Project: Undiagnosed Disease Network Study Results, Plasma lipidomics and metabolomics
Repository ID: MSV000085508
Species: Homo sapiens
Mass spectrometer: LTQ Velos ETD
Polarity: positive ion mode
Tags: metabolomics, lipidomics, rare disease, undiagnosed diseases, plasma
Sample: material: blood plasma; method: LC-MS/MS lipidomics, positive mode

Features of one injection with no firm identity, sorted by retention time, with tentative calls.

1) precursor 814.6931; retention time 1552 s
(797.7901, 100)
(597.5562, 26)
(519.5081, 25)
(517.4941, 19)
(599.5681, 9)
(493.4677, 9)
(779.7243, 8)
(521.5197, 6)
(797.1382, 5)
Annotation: Composition C51H92NO6+; not identified further. This scan alone may not settle the call. Some main peaks are unassigned, so the spectrum may be mixed.

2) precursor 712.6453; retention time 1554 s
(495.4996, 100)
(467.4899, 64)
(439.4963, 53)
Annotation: Ion formula probably C43H86NO6+. This scan alone may not settle the call.

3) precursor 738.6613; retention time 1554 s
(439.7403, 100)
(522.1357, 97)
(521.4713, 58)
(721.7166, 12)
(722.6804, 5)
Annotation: Composition C45H88NO6+; not identified further. This scan alone may not settle the call. Some main peaks are unassigned, so the spectrum may be mixed.

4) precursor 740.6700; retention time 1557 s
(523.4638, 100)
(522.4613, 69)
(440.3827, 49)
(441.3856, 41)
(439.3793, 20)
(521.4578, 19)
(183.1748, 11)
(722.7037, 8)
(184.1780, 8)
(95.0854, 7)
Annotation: Ion formula probably C45H88NO6+. What was isolated is the M+2 isotope of that ion.

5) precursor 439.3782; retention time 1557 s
(439.3792, 100) "C27H51O4+ precursor"
(95.0854, 78) "C7H11+"
(109.1013, 72) "C8H13+"
(183.1748, 66) "C12H23O+"
(123.1171, 20) "C9H15+"
(165.1641, 13) "C12H21+"
(97.1011, 12) "C7H13+"
Annotation: Ion formula probably C27H51O4+.

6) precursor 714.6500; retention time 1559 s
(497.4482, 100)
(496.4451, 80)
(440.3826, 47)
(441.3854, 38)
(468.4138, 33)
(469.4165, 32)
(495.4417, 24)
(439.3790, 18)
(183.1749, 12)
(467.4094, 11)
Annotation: Ion formula probably C43H86NO6+. What was isolated is the M+2 isotope of that ion.

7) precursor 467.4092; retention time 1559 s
(467.4105, 100) "C29H55O4+ precursor"
(95.0855, 68) "C7H11+"
(109.1013, 54) "C8H13+"
(183.1749, 29) "C12H23O+"
(123.1171, 22) "C9H15+"
(211.2063, 21) "C14H27O+"
(97.1011, 12) "C7H13+"
(137.1329, 9) "C10H17+"
(111.1169, 8) "C8H15+"
(165.1643, 6) "C12H21+"
Annotation: Ion formula probably C29H55O4+.

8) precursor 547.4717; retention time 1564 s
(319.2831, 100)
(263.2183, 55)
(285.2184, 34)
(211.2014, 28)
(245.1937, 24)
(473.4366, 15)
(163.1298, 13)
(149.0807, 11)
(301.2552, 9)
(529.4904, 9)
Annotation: Composition C35H63O4+; not identified further. This scan alone may not settle the call.

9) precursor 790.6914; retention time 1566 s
(601.5378, 100) "C36H73O6+ loss of C13H19N"
(493.4408, 79)
(773.7026, 76)
(491.4807, 63) "C33H63O2+"
(573.5179, 17)
(519.4674, 14) "C33H61NO3+•"
(755.7030, 10)
Annotation: Ion formula probably C49H92NO6+.

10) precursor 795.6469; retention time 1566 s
(795.6497, 100) "C49H88NaO6+ precursor"
(493.4268, 12) "C31H57O4+"
(513.3929, 11)
(515.4086, 11)
(623.5030, 10) "C39H68NaO4+ loss of C10H20O2"
(491.4111, 10) "C31H55O4+"
(601.5204, 10)
(624.5060, 3)
(494.4297, 3)
(602.5240, 3)
Annotation: Ion formula probably C49H88NaO6+.

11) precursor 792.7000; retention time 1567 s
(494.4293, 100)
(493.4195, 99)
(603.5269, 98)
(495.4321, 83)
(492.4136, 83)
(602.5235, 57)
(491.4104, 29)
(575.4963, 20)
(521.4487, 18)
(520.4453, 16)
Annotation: Ion formula probably C49H92NO6+. What was isolated is the M+2 isotope of that ion.

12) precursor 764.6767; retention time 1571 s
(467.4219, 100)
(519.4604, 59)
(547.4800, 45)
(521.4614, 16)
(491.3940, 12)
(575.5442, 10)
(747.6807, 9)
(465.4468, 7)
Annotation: Composition C47H90NO6+; not identified further.

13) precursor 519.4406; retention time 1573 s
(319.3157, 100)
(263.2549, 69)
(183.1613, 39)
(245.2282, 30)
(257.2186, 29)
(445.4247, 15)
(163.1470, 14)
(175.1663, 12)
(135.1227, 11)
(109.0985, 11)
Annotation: Ion formula probably C33H59O4+. This scan alone may not settle the call.

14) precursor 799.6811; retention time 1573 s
(599.5778, 100) "C41H75O2+"
(781.7621, 32)
(525.5303, 8)
(543.5405, 6)
(701.6745, 5)
(521.5489, 5)
(687.6778, 4) "C50H87+ loss of CH4O6"
Annotation: Ion formula probably C51H91O6+.

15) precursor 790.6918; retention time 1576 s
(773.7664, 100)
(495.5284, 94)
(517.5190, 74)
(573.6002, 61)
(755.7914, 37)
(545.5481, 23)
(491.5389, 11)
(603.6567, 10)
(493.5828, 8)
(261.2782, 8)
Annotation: Ion formula probably C49H92NO6+. Some main peaks are unassigned, so the spectrum may be mixed.
